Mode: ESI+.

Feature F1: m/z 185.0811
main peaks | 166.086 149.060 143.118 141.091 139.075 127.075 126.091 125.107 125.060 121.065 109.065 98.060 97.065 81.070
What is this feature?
Composition C9H13O4+; not identified further. RT = 50 s.
Peaks:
81.070 = C6H9+
97.065 = C6H9O+ (C3H4O3 lost)
109.065 = C7H9O+ (C2H4O3 lost)
121.065 = C8H9O+ (CH2O2 + H2O lost)
125.060 = C7H9O2+ (C2H4O2 lost)
127.075 = C7H11O2+ (C2H2O2 lost)
139.075 = C8H11O2+ (CH2O2 lost)
141.091 = C8H13O2+ (CO2 lost)
149.060 = C9H9O2+ (2 H2O lost)

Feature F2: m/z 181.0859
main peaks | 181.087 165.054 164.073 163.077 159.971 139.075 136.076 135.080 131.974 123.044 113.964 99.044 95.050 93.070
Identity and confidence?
Ion formula probably C10H13O3+. RT = 50 s

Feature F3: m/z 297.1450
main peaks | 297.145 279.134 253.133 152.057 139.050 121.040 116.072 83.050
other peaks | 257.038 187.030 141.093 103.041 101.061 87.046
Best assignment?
Tentative formulas, best first: C14H21N2O5+ (30% of fragment height). Top candidate: [M+H]+ of C14H20N2O5. Assuming C14H21N2O5+: peaks explained: 279.134 C14H19N2O4+, 139.050 C6H7N2O2+, 121.040 C6H5N2O+, 83.050 C5H7O+. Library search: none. RT = 52 s

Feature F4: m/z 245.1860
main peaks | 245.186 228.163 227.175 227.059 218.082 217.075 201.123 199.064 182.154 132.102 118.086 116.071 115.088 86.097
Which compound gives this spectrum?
Ion C12H25N2O3+, likely [M+H]+ of C12H24N2O3; structure open. Likely class: Carboxylic acids and derivatives. RT = 52 s.
Peaks:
86.097 = C5H12N+
116.071 = C5H10NO2+
118.086 = C5H12NO2+
132.102 = C6H14NO2+
182.154 = C11H20NO+ (CH5NO2 lost)
201.123 = C9H17N2O3+ (C3H8 lost)
227.175 = C12H23N2O2+ (H2O lost)
245.186 = C12H25N2O3+ precursor

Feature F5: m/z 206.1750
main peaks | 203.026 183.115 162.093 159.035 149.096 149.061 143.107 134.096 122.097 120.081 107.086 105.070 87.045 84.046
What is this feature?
Ion formula probably C10H24NO3+. A better scan would help confirm this. Much of the strong signal is not assigned to this ion. RT = 52 s

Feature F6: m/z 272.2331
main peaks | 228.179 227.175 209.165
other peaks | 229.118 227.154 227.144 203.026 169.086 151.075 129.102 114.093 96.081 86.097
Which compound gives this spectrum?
Neutral losses: C2H7N to 227.175. Low-mass fragments fit 129.102 C6H13N2O+, 96.081 C6H10N+. Tentative formulas, best first: C14H30N3O2+ (42% of fragment height). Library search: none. RT = 52 s

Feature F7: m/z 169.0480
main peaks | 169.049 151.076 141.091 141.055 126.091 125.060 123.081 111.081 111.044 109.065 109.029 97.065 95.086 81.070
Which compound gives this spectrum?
Low-mass fragments fit 141.055 C7H9O3+, 125.060 C7H9O2+, 111.044 C6H7O2+, 109.065 C7H9O+, 97.065 C6H9O+. No formula scored well. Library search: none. RT = 53 s

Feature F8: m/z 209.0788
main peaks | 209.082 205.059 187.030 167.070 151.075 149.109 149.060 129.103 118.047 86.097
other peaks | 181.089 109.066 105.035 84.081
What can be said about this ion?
Low-mass fragments fit 129.103 C6H13N2O+. No formula scored well. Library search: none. RT = 55 s

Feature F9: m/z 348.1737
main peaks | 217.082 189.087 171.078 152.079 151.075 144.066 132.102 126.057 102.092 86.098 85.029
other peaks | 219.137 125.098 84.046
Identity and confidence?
Low-mass fragments fit 144.066 C6H10NO3+, 132.102 C6H14NO2+, 102.092 C5H12NO+, 85.029 C4H5O2+. No formula scored well. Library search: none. RT = 56 s

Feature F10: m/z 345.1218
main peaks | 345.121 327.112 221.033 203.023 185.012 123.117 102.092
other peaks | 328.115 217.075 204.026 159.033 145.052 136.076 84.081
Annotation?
Neutral losses: H2O to 327.112. Low-mass fragments fit 136.076 C8H10NO+, 123.117 C9H15+, 102.092 C5H12NO+, 84.081 C5H10N+. Tentative formulas, best first: C14H22N2O6P+ (75% of fragment height). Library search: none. RT = 56 s

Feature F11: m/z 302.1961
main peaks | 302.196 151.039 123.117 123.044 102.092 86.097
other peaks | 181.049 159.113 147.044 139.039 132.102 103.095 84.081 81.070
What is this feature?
Likely CC1(C)CC(OC(=O)CCC(=O)O)CC(C)(C)N1CCO (C15H27NO5, [M+H]+). RT = 57 s.
Peaks:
81.070 = C6H9+
84.081 = C5H10N+ tetrahydropyridinium (piperidine type)
86.097 = C5H12N+
102.092 = C5H12NO+
123.044 = C7H7O2+
123.117 = C9H15+
132.102 = C6H14NO2+
139.039 = C7H7O3+
147.044 = C9H7O2+
151.039 = C8H7O3+
302.196 = C15H28NO5+ precursor
Structure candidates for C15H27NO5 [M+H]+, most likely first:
CC1(C)CC(OC(=O)CCC(=O)O)CC(C)(C)N1CCO 0.70
not listed 0.30

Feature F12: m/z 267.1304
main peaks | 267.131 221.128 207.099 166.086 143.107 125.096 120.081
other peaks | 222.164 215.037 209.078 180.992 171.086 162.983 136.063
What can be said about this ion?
Low-mass fragments fit 143.107 C8H15O2+. No formula scored well. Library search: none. RT = 57 s

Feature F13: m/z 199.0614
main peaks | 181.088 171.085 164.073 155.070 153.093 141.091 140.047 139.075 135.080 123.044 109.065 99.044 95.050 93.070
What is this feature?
Low-mass fragments fit 123.044 C7H7O2+, 109.065 C7H9O+, 99.044 C5H7O2+, 95.050 C6H7O+, 93.070 C7H9+. No formula scored well. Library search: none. RT = 58 s

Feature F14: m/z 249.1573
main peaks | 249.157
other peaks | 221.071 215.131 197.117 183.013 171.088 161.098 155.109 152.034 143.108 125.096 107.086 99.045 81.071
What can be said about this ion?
Composition C12H22N2NaO2+; not identified further. A better scan would help confirm this. RT = 59 s

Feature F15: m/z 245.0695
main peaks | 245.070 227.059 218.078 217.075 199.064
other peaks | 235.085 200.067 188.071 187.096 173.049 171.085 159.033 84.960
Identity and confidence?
Reads as metal adduct ion. RT = 59 s

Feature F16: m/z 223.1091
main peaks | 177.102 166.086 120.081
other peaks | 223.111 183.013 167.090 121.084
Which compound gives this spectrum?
Tentatively Glycyl-phenylalanine, NCC(=O)NC(Cc1ccccc1)C(=O)O or a related isomer (C11H14N2O3, [M+H]+). RT = 60 s.
Peaks:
120.081 = C8H10N+
166.086 = C9H12NO2+ (C2H3NO lost)
177.102 = C10H13N2O+ (CH2O2 lost)
Structure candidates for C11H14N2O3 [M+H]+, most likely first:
Glycyl-phenylalanine, NCC(=O)NC(Cc1ccccc1)C(=O)O 0.11
not listed 0.89

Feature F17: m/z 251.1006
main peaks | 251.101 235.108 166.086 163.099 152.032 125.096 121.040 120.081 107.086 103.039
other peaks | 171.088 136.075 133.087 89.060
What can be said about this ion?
Ion formula probably C10H16N2NaO4+. A better scan would help confirm this. RT = 61 s.
Peaks:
89.060 = C4H9O2+
103.039 = C4H7O3+
107.086 = C8H11+
120.081 = C8H10N+
121.040 = C6H5N2O+
136.075 = C8H10NO+
152.032 = C5H7NNaO3+ (C5H9NO lost)
163.099 = C10H13NO+•
166.086 = C9H12NO2+ (CH4NNaO2 lost)
251.101 = C10H16N2NaO4+ precursor
Structure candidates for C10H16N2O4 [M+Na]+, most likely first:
3-(3,6-dioxo-5-propan-2-ylpiperazin-2-yl)propanoic acid, CC(C)C1NC(=O)C(CCC(=O)O)NC1=O 0.23
not listed 0.77

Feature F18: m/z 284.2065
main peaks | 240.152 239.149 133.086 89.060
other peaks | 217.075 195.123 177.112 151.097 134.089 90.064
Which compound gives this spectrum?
[M+NH4]+ of C12H26O6; best candidate, uncertain: 3,6,9,12,15-Pentaoxaheptadecan-1-ol, CCOCCOCCOCCOCCOCCO. Likely class: Organooxygen compounds. RT = 62 s.
Peaks:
89.060 = C4H9O2+
133.086 = C6H13O3+
151.097 = C6H15O4+
239.149 = C10H23O6+ (C2H7N lost)
Structure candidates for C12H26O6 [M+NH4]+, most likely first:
3,6,9,12,15-Pentaoxaheptadecan-1-ol, CCOCCOCCOCCOCCOCCO 0.54
not listed 0.46

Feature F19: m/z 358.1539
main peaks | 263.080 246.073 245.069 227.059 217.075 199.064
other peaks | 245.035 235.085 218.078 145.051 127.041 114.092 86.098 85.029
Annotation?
Low-mass fragments fit 114.092 C6H12NO+, 85.029 C4H5O2+. No formula scored well. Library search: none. RT = 62 s

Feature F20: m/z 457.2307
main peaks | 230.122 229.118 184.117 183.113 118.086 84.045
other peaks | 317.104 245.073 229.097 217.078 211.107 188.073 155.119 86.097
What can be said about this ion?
Ion formula probably C20H33N4O8+. Likely class: Carboxylic acids and derivatives. RT = 62 s.
Peaks:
84.045 = C4H6NO+
118.086 = C5H12NO2+
183.113 = C9H15N2O2+
211.107 = C10H15N2O3+
229.097 = C13H13N2O2+
229.118 = C10H17N2O4+
245.073 = C4H13N4O8+

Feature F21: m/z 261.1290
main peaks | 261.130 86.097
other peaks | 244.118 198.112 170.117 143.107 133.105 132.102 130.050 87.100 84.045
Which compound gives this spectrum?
Low-mass fragments fit 86.097 C5H12N+, 84.045 C4H6NO+. Often a marker: 86.097 (leucine or isoleucine immonium), 84.045 (glutamate or glutamine fragment); isomers are possible. No formula scored well. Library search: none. RT = 63 s

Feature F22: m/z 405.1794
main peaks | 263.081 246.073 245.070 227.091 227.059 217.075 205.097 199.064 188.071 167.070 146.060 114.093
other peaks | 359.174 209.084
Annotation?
Tentative formulas, best first: C16H29N4O6S+ (93% of fragment height). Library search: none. RT = 63 s

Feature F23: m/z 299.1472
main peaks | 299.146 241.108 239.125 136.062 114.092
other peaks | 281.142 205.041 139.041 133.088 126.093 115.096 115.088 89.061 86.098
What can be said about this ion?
Neutral losses: C2H4O2 to 239.125. Low-mass fragments fit 136.062 C5H6N5+, 114.092 C6H12NO+. Often a marker: 136.062 (protonated adenine); isomers are possible. No formula scored well. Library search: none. RT = 64 s

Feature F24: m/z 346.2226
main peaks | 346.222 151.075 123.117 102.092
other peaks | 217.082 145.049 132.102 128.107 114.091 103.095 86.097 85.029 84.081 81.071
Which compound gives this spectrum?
Ion C17H32NO6+, likely [M+H]+ of C17H31NO6; structure open. A better scan would help confirm this. RT = 65 s.
Peaks:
81.071 = C6H9+
84.081 = C5H10N+
85.029 = C4H5O2+
86.097 = C5H12N+
102.092 = C5H12NO+
114.091 = C6H12NO+
123.117 = C9H15+
132.102 = C6H14NO2+
145.049 = C6H9O4+
151.075 = C9H11O2+
346.222 = C17H32NO6+ precursor
Structure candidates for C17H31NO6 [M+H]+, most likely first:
CC1(C)CC(OC(=O)CCC(=O)OCCO)CC(C)(C)N1CCO (in silico) 0.13
CC1(C)CC(OCCOC(=O)CCC(=O)O)CC(C)(C)N1CCO (in silico) 0.04
not listed 0.83

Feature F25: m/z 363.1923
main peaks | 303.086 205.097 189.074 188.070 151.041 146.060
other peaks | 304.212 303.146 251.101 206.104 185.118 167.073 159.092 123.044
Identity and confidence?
Ion formula probably C19H27N2O5+. RT = 66 s.
Peaks:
123.044 = C7H7O2+
146.060 = C9H8NO+
185.118 = C10H17O3+
188.070 = C11H10NO2+
205.097 = C11H13N2O2+

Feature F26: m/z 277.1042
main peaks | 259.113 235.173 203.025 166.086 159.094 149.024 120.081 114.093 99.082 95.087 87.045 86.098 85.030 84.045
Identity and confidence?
Low-mass fragments fit 120.081 C8H10N+. Often a marker: 120.081 (phenylalanine immonium); isomers are possible. No formula scored well. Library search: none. RT = 66 s

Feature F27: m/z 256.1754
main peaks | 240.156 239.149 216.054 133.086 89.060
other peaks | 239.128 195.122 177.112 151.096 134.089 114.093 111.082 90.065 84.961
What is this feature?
[M+NH4]+ of C10H22O6; best candidate, uncertain: pentaethylene glycol, OCCOCCOCCOCCOCCO. RT = 66 s.
Peaks:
89.060 = C4H9O2+
133.086 = C6H13O3+
151.096 = C6H15O4+
177.112 = C8H17O4+ (C2H9NO2 lost)
195.122 = C8H19O5+ (C2H7NO lost)
239.149 = C10H23O6+ (NH3 lost)
Structure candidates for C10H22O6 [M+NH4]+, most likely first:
pentaethylene glycol, OCCOCCOCCOCCOCCO 0.52
not listed 0.48

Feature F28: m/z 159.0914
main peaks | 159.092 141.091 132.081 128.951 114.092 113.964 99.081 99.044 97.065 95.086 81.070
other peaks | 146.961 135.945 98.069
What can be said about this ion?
Composition C10H11N2+; not identified further. A better scan would help confirm this. Much of the strong signal is not assigned to this ion. RT = 66 s

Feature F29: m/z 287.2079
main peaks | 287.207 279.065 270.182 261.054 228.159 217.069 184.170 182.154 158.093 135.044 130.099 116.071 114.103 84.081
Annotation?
Neutral losses: NH3 to 270.182. Low-mass fragments fit 158.093 C6H12N3O2+, 116.071 C5H10NO2+, 84.081 C5H10N+. No formula scored well. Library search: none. RT = 67 s

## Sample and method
Organism or sample type: Homo sapiens
Mass spectrometer: Q Exactive
Preparation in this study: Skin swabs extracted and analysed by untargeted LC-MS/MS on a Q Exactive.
Material: skin swab
Study: MS Person Group 2
